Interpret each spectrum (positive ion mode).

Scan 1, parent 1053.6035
79.054, 41% "C6H7+"
81.034, 100% "C5H5O+"
81.070, 28% "C6H9+"
83.049, 40% "C5H7O+"
91.054, 35% "C7H7+"
93.070, 26% "C7H9+"
95.049, 28% "C6H7O+"
95.085, 24% "C7H11+"
105.070, 24% "C8H9+"
131.085, 42% "C10H11+"
What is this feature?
[M+Na]+ of C46H94O24; best candidate, uncertain: OCCOCCOCCOCCOCCOCCOCCOCCOCCOCCOCCOCCOCCOCCOCCOCCOCCOCCOCCOCCOCCOCCOCCO. This ion alone may not settle the call. Confidence 0.60. Retention time: 218 s.

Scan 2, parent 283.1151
81.070, 9% "C6H9+"
89.060, 100% "C4H9O2+"
124.076, 9%
126.091, 8%
133.086, 39%
177.112, 8% "C8H17O4+"
223.094, 22% "C10H16NaO4+ loss of C2H4O2"
259.085, 12%
268.978, 9%
283.115, 89% "C12H20NaO6+ precursor"
Best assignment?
C12H20NaO6+; most likely C12H20O6 as [M+Na]+. No structure assigned. Confidence 0.85. Retention time: 222 s.

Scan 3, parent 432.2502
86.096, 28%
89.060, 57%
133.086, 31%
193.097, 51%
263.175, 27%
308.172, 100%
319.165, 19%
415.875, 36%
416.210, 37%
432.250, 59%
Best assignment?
Low-mass fragments fit 89.060 C4H9O2+, 86.096 C5H12N+. Retention time: 223 s.

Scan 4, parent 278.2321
58.066, 4% "C3H8N+"
86.060, 4% "C4H8NO+"
88.076, 6% "C4H10NO+"
166.107, 4% "C6H16NO4+"
186.185, 36% "C11H24NO+ loss of C3H8O3"
199.133, 6%
204.044, 5%
230.211, 12% "C13H28NO2+ loss of CH4O2"
236.949, 4%
278.232, 100% "C14H32NO4+ precursor"
Identity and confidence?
C14H32NO4+; most likely C14H31NO4 as [M+H]+. No structure assigned. Likely class: Organonitrogen compounds. Confidence 0.88. Retention time: 226 s.
Structure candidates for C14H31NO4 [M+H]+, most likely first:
CCCCCCCC[N+]([O-])(CCO)CCOCCO (in silico): 0.18
3-[2,3-dihydroxypropyl(octyl)amino]propane-1,2-diol, CCCCCCCCN(CC(O)CO)CC(O)CO: 0.04
not listed: 0.78

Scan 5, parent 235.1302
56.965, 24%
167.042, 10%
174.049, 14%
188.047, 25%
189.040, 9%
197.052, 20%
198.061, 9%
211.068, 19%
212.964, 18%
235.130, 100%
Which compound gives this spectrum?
Unknown. Retention time: 230 s.

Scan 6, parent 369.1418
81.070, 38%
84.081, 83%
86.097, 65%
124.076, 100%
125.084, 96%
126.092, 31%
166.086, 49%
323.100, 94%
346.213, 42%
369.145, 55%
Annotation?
Losses from the precursor: C2H6O to 323.100. Low-mass fragments fit 124.076 C7H10NO+, 86.097 C5H12N+, 84.081 C5H10N+, 81.070 C6H9+. Retention time: 232 s.

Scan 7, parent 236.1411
72.081, 8% "C4H10N+"
96.021, 11% "C2H7ClNO+"
112.112, 12% "C7H14N+"
123.117, 10% "C9H15+"
136.052, 83% "C5H11ClNO+"
142.123, 100% "C8H16NO+ loss of C3H7ClO"
180.079, 6% "C7H15ClNO2+ loss of C4H8"
212.964, 20%
213.923, 7%
236.141, 75% "C11H23ClNO2+ precursor"
Identity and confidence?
Ion formula probably C11H23ClNO2+. This scan alone may not settle the call. Confidence 0.71. Retention time: 234 s.
Structure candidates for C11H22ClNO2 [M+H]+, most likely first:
CC1(C)CC(O)CC(C)(C)N1OCCCl (in silico): 0.12
not listed: 0.88

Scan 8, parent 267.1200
81.070, 6% "C6H9+"
83.011, 6% "C2H4NaO2+"
125.096, 21% "C8H13O+"
207.099, 46% "C10H16NaO3+ loss of C2H4O2"
237.132, 7%
243.090, 8%
244.936, 6%
246.137, 9%
255.143, 9%
267.120, 100% "C12H20NaO5+ precursor"
Best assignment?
Ion formula probably C12H20NaO5+. This scan alone may not settle the call. Confidence 0.81. Retention time: 235 s.

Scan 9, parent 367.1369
67.055, 7% "C5H7+"
73.029, 8% "C3H5O2+"
89.060, 9% "C4H9O2+"
109.101, 9% "C8H13+"
124.076, 10%
143.081, 7%
199.133, 100% "C11H19O3+"
200.136, 16%
307.115, 18% "C14H20NaO6+ loss of C2H4O2"
367.136, 81% "C16H24NaO8+ precursor"
Which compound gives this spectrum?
C16H24NaO8+; most likely C16H24O8 as [M+Na]+. No structure assigned. Confidence 0.74. Retention time: 236 s.

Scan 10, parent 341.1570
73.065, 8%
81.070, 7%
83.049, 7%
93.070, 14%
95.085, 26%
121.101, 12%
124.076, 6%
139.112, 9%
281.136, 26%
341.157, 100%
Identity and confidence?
Losses from the precursor: C2H4O2 to 281.136. Low-mass fragments fit 139.112 C9H15O+, 124.076 C7H10NO+, 121.101 C9H13+, 95.085 C7H11+, 93.070 C7H9+, 83.049 C5H7O+, 81.070 C6H9+, 73.065 C4H9O+. Retention time: 238 s.

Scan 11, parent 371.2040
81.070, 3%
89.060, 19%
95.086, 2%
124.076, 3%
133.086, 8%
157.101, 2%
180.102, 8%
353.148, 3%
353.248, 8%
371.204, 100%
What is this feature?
Low-mass fragments fit 157.101 C12H13+, 124.076 C7H10NO+, 95.086 C7H11+, 89.060 C4H9O2+, 81.070 C6H9+. Retention time: 239 s.

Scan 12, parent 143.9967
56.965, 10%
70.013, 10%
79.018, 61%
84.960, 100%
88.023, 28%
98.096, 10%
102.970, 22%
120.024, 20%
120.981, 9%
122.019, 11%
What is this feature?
Likely inorganic or metal-containing ion. This scan alone may not settle the call. Confidence 0.78. Retention time: 240 s.

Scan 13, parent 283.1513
57.070, 9% "C4H9+"
69.070, 9% "C5H9+"
81.070, 15% "C6H9+"
85.065, 9% "C5H9O+"
89.060, 100% "C4H9O2+"
95.086, 8% "C7H11+"
133.086, 39%
141.127, 11% "C9H17O+"
223.131, 9%
283.150, 65% "C13H24NaO5+ precursor"
Annotation?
Ion formula probably C13H24NaO5+. Confidence 0.83. Retention time: 244 s.

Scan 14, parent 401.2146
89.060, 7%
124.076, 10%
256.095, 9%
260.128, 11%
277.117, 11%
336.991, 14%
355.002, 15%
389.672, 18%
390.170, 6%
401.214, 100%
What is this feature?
Low-mass fragments fit 124.076 C7H10NO+, 89.060 C4H9O2+. Retention time: 246 s.

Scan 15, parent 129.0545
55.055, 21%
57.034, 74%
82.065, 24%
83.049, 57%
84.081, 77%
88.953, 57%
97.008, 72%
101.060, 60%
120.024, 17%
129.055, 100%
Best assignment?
Losses from the precursor: CO to 101.060, CH2O2 to 83.049, C2H2O3 to 55.055. Low-mass fragments fit 101.060 C5H9O2+, 83.049 C5H7O+, 57.034 C3H5O+, 55.055 C4H7+. Retention time: 246 s.

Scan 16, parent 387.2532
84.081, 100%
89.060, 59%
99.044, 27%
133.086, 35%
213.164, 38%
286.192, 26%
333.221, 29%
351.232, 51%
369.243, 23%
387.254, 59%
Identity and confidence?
Losses from the precursor: H2O to 369.243, 2 H2O to 351.232, 3 H2O to 333.221. Low-mass fragments fit 99.044 C5H7O2+, 89.060 C4H9O2+, 84.081 C5H10N+. Retention time: 247 s.

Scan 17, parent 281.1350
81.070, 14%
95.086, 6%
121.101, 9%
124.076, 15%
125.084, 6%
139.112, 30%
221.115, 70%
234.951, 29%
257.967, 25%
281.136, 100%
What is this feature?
Likely metal adduct ion. Confidence 0.56. Retention time: 249 s.

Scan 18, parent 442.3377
57.034, 7% "C3H5O+"
59.050, 100% "C3H7O+"
115.075, 3%
117.091, 36% "C6H13O2+"
175.133, 12% "C9H19O3+"
233.175, 4%
353.248, 7%
371.258, 5%
Annotation?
Likely PPG (7), CC(O)COC(C)COC(C)COC(C)COC(C)COC(C)COC(C)CO (C21H44O8, [M+NH4]+). Likely class: Organooxygen compounds. Confidence 0.86. Retention time: 251 s.
Structure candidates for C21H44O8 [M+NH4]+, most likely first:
PPG (7), CC(O)COC(C)COC(C)COC(C)COC(C)COC(C)COC(C)CO: 0.86
CC(O)COCC(C)OCC(C)OCC(C)OCC(C)OCC(C)OCC(C)O: 0.03
not listed: 0.11

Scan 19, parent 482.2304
73.029, 26% "C3H5O2+"
87.044, 21% "C4H7O2+"
89.060, 65%
115.075, 17% "C6H11O2+"
133.086, 32%
330.157, 16% "C18H22N2O4+•"
331.165, 19% "C18H23N2O4+"
353.248, 20%
358.152, 59% "C19H22N2O5+•"
359.160, 100% "C19H23N2O5+"
What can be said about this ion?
Ion formula probably C26H32N3O6+. This scan alone may not settle the call. Confidence 0.65. Retention time: 251 s.

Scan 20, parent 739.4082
79.054, 27% "C6H7+"
81.034, 40% "C5H5O+"
83.049, 28% "C5H7O+"
89.060, 23% "C4H9O2+"
91.054, 16% "C7H7+"
93.070, 16% "C7H9+"
95.049, 21% "C6H7O+"
105.070, 15% "C8H9+"
131.086, 16% "C10H11+"
739.409, 100% "C33H64NaO16+ precursor"
Which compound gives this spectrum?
C33H64NaO16+; most likely C33H64O16 as [M+Na]+. No structure assigned. This ion alone may not settle the call. Confidence 0.86. Retention time: 252 s.

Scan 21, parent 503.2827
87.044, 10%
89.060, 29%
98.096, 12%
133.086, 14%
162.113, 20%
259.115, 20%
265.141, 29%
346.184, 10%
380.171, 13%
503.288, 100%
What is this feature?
Low-mass fragments fit 162.113 C7H16NO3+, 98.096 C6H12N+, 89.060 C4H9O2+, 87.044 C4H7O2+. Retention time: 255 s.

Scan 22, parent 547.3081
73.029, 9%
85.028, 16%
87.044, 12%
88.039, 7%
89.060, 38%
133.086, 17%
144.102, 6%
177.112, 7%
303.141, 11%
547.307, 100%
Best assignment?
Low-mass fragments fit 144.102 C7H14NO2+, 89.060 C4H9O2+, 88.039 C3H6NO2+, 87.044 C4H7O2+, 85.028 C4H5O2+, 73.029 C3H5O2+. Retention time: 258 s.

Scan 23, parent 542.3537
67.055, 4%
73.029, 5% "C3H5O2+"
87.044, 4%
89.060, 17% "C4H9O2+"
109.101, 6% "C8H13+"
133.086, 10%
199.133, 100% "C11H19O3+"
200.136, 5%
229.143, 16% "C12H21O4+"
What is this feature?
C25H52NO11+; most likely C25H48O11 as [M+NH4]+. No structure assigned. Confidence 0.74. Retention time: 258 s.

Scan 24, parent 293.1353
81.070, 11% "C6H9+"
93.070, 9% "C7H9+"
95.085, 6% "C7H11+"
107.086, 10% "C8H11+"
133.101, 7%
151.112, 29% "C10H15O+"
211.133, 13% "C12H19O3+ loss of C2H3NaO2"
233.115, 100% "C12H18NaO3+ loss of C2H4O2"
234.118, 6%
293.136, 97% "C14H22NaO5+ precursor"
What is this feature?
Ion formula probably C14H22NaO5+. Confidence 0.69. Retention time: 260 s.

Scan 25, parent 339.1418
109.101, 12% "C8H13+"
124.076, 11%
137.096, 13% "C9H13O+"
171.138, 21% "C10H19O2+"
219.099, 51% "C11H16NaO3+"
279.120, 100% "C13H20NaO5+ loss of C2H4O2"
279.156, 16%
298.110, 10%
316.119, 9%
339.141, 36% "C15H24NaO7+ precursor"
What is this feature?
C15H24NaO7+; most likely C15H24O7 as [M+Na]+. No structure assigned. Confidence 0.83. Retention time: 260 s.
Structure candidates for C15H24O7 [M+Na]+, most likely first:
CC(=O)OC(C)C1OC(OC(C)=O)C(C)C(OC(C)=O)C1C: 0.09
CC(=O)OC(C)C1OC(OC(C)=O)C(OC(C)=O)C(C)C1C: 0.06
CC(=O)OC1OC(C(C)C)C(C)C(OC(C)=O)C1OC(C)=O: 0.05
not listed: 0.80

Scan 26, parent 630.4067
67.055, 5% "C5H7+"
73.029, 6% "C3H5O2+"
87.044, 5% "C4H7O2+"
89.060, 29% "C4H9O2+"
109.101, 7% "C8H13+"
133.086, 14%
177.112, 4% "C8H17O4+"
199.133, 100% "C11H19O3+"
200.136, 5%
Best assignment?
Ion formula probably C29H60NO13+. Confidence 0.54. Retention time: 260 s.

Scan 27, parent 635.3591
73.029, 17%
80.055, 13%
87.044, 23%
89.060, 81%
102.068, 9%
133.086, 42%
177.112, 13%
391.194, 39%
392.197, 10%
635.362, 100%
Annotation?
Low-mass fragments fit 89.060 C4H9O2+, 87.044 C4H7O2+, 73.029 C3H5O2+. Retention time: 260 s.

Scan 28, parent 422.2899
159.117, 11% "C12H15+"
195.117, 12% "C15H15+"
243.138, 14%
305.225, 38% "C23H29+"
323.236, 46% "C23H31O+ loss of CH9NO4"
333.221, 18% "C24H29O+ loss of H11NO4"
351.232, 100% "C24H31O2+ loss of H9NO3"
369.242, 81% "C24H33O3+ loss of 2 H2O + NH3"
387.253, 62% "C24H35O4+ loss of H2O + NH3"
405.263, 13% "C24H37O5+ loss of NH3"
What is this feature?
Tentatively 3a-7,12-diketo-cholanic-acid, CC(CCC(=O)O)C1CCC2C3C(=O)CC4CC(O)CCC4(C)C3CC(=O)C12C or a related isomer (C24H36O5, [M+NH4]+). Likely class: Steroids and steroid derivatives. Confidence 0.69. Retention time: 261 s.
Structure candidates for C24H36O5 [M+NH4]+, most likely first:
3a-7,12-diketo-cholanic-acid, CC(CCC(=O)O)C1CCC2C3C(=O)CC4CC(O)CCC4(C)C3CC(=O)C12C: 0.46
not listed: 0.54

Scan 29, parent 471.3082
73.029, 2% "C3H5O2+"
81.070, 2% "C6H9+"
87.044, 2% "C4H7O2+"
89.060, 8%
95.085, 2% "C7H11+"
109.101, 2% "C8H13+"
133.086, 4%
143.107, 16% "C8H15O2+"
401.305, 2% "C26H41O3+ loss of CH3NaO2"
471.308, 100% "C27H44NaO5+ precursor"
Which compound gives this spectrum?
Ion formula probably C27H44NaO5+. This ion alone may not settle the call. Confidence 0.86. Retention time: 263 s.

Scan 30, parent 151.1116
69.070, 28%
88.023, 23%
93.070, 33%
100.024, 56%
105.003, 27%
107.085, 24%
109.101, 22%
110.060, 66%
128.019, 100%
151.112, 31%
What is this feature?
The ion is C10H15O+. Some main peaks are unassigned, so the spectrum may be mixed. Retention time: 264 s.

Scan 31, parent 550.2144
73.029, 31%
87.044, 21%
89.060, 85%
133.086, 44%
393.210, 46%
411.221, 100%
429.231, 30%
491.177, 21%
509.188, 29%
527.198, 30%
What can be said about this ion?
Low-mass fragments fit 89.060 C4H9O2+, 87.044 C4H7O2+, 73.029 C3H5O2+. Retention time: 265 s.

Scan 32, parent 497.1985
89.060, 28% "C4H9O2+"
95.049, 41% "C6H7O+"
117.070, 84% "C9H9+"
133.101, 31%
157.101, 22% "C12H13+"
175.112, 46% "C12H15O+"
317.136, 32% "C16H22NaO5+"
377.157, 57% "C18H26NaO7+"
437.178, 79% "C20H30NaO9+ loss of C2H4O2"
497.199, 100% "C22H34NaO11+ precursor"
Best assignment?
C22H34NaO11+; most likely C22H34O11 as [M+Na]+. No structure assigned. Confidence 0.81. Retention time: 265 s.

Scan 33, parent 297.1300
67.055, 6% "C5H7+"
95.085, 93% "C7H11+"
96.089, 3%
155.107, 10% "C9H15O2+"
215.128, 8% "C11H19O4+ loss of C2H3NaO2"
237.110, 40% "C11H18NaO4+ loss of C2H4O2"
297.130, 100% "C13H22NaO6+ precursor"
Annotation?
C13H22NaO6+; most likely C13H22O6 as [M+Na]+. No structure assigned. Confidence 0.87. Retention time: 266 s.
Structure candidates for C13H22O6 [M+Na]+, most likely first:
(3,5-diacetyloxy-2,4-dimethylpentyl) acetate, CC(=O)OCC(C)C(OC(C)=O)C(C)COC(C)=O: 0.05
2,2-bis(acetyloxymethyl)pentyl acetate, CCCC(COC(C)=O)(COC(C)=O)COC(C)=O: 0.05
4,7-diacetyloxyheptyl acetate, CC(=O)OCCCC(CCCOC(C)=O)OC(C)=O: 0.04
not listed: 0.86

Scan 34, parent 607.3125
148.076, 24% "C9H10NO+"
166.086, 100% "C9H12NO2+"
167.090, 4%
273.159, 7% "C16H21N2O2+"
291.170, 23% "C16H23N2O3+"
What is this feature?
Ion formula probably C33H43N4O7+. Likely class: Tetrapyrroles and derivatives. Confidence 0.88. Retention time: 268 s.

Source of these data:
Organism or sample type: Homo sapiens
Instrument: Q Exactive
Study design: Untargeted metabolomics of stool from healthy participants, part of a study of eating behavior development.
Clinical group: healthy
Extract: ethanol-water (9:1)
Method: C18 RP-UHPLC, Q Exactive, positive mode
Material: stool
Project: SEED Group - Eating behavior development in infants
Tags: Metabolomics
MassIVE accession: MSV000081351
